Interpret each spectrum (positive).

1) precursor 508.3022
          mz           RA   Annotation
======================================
      52.055            6
      53.062            6
      88.039          100   C3H6NO2+
      95.086            7     C7H11+
      98.984           11     H4O4P+
     101.940            7
     101.947            6
     155.011           18   C3H8O5P+
     206.829            8
Assignment: Ion formula probably C24H47NO8P+. Likely class: Glycerophospholipids. (p = 0.81). Elutes at 6.8 min.

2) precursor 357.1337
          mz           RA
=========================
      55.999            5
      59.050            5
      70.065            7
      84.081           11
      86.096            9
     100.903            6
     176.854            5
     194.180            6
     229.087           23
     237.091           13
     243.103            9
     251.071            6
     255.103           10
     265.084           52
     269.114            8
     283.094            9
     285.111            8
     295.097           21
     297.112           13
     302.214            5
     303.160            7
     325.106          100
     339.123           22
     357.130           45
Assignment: Mass differences fit H2O to 339.123, C2H4O2 to 297.112. Small ions: 86.096 C5H12N+, 84.081 C5H10N+, 70.065 C4H8N+, 59.050 C3H7O+. Elutes at 3.2 min.

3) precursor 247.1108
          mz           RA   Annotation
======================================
      61.011           14     C2H5S+
      67.055            6      C5H7+
      72.878            4
      91.054            6      C7H7+
      95.085            3
      96.026            3
     105.070            8      C8H9+
     111.055            4
     119.086            6     C9H11+
     124.087            5
     127.038            3
     133.100            5    C10H13+
     135.080            5    C9H11O+
     145.101            8
     153.102          100 C8H13N2O+ loss of C2H6O2S
     173.132            4
     187.147            5
     199.108           19 C9H15N2O3+ loss of CH4S
     201.107            4
     201.163            6
Assignment: Ion formula probably C10H19N2O3S+. (p = 0.53). Elutes at 4.0 min.

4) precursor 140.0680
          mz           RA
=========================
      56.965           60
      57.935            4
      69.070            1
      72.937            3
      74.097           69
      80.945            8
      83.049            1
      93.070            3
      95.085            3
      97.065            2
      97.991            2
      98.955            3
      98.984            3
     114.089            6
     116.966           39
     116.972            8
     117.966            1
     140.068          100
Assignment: Ion formula probably C5H11NNaO2+. The call may need more than this one scan. Much of the strong signal is not assigned to this ion. Elutes at 3.2 min.

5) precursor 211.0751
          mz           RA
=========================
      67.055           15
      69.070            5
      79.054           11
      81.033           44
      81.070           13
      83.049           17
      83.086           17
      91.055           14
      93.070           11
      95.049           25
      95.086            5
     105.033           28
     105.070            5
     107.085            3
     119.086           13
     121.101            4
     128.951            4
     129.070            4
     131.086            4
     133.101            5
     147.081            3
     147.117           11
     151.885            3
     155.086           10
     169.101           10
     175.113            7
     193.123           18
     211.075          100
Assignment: The ion is C14H11O2+. Elutes at 3.9 min.

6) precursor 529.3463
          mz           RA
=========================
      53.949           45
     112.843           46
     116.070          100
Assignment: Ion formula probably C30H50NaO6+. Another ion of the same compound would help confirm this. Elutes at 4.4 min.

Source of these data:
Source: Mus musculus
Mass spectrometer: Q Exactive
Latitude and longitude as deposited: 42.06 N, 87.67 W
Treatment: BBS (control)
Extract: methanol-water (1:1)
Strain: C57BL/6N
Time: necropsy
Method: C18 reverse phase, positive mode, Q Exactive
Sleep: sleep deprivation
Material: stool
Data set: ONR Primary - Stool
Repository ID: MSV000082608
